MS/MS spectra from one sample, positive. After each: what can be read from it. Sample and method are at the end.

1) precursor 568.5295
81.071 , 147 (C6H9+)
95.086 , 144 (C7H11+)
97.102 , 79 (C7H13+)
109.102 , 84 (C8H13+)
121.101 , 50 (C9H13+)
244.227 , 131 (C14H30NO2+)
306.315 , 456 (C21H40N+)
324.326 , 393
532.510 , 74 (C35H66NO2+ (loss of 2 H2O))
550.519 , 999 (C35H68NO3+ (loss of H2O))
Identity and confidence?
Tentatively the lipid Cer 35:1;O3 (C35H69NO4, [M+H]+). Elutes at 12.5 min.

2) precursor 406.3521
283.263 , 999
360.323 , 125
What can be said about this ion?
Likely formula C22H44O5 ([M+NH4]+, ion C22H48NO5+). Much of the strong signal is not assigned to this ion. Elutes at 11.4 min.

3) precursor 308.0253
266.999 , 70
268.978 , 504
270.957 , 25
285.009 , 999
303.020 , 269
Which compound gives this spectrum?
Likely siloxane background ion. Elutes at 12.9 min.

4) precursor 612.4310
87.045 , 416 (C4H7O2+)
93.070 , 117 (C7H9+)
95.050 , 91 (C6H7O+)
95.086 , 113 (C7H11+)
109.102 , 72 (C8H13+)
119.085 , 70 (C9H11+)
133.101 , 186 (C10H13+)
161.097 , 73 (C11H13O+)
227.201 , 999 (C14H27O2+)
612.439 , 103 (C30H62NO11+ (precursor))
What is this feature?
Best ion formula, uncertain: C30H62NO11+. The call may need more than this one scan. Elutes at 10.9 min.
Candidates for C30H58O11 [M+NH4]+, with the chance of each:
- CCCCCC(=O)OCCOCCOCCOCCOCCOCCOCCOCCOC(=O)C(CC)CCCC 0.10
- CCCCCCCC(=O)OCCOCCOCCOCCOCCOCCOCCOCCOC(=O)CCCCC 0.09
- not listed 0.81

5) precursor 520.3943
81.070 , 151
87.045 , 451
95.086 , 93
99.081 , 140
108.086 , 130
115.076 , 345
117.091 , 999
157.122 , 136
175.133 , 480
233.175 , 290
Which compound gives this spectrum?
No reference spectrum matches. Ranked ion formulas (unconfirmed): C26H54N3O7+ (93% of fragment height). Small ions: 117.091 C6H13O2+, 115.076 C6H11O2+, 99.081 C6H11O+, 95.086 C7H11+, 87.045 C4H7O2+, 81.070 C6H9+. Elutes at 10.8 min.

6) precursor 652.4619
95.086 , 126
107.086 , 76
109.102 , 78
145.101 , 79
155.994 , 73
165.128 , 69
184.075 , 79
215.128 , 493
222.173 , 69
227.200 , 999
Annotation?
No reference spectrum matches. Formula: undetermined. Small ions: 165.128 C11H17O+, 145.101 C11H13+, 109.102 C8H13+, 107.086 C8H11+, 95.086 C7H11+. Elutes at 10.9 min.

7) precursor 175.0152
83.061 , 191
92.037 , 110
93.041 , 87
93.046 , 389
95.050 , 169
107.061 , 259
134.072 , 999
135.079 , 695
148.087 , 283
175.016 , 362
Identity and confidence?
Best ion formula, uncertain: C6H8O4P+. Much of the strong signal is not assigned to this ion. Elutes at 11.5 min.

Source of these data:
Source given for the study: environmental samples
MS platform: Q Exactive
Preparation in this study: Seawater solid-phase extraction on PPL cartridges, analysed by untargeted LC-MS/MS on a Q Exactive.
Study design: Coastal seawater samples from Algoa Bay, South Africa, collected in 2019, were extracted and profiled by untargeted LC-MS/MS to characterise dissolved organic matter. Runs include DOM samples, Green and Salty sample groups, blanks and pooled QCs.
This injection: material: coastal sea water DOM; extract: PPL solid-phase extraction
Dataset: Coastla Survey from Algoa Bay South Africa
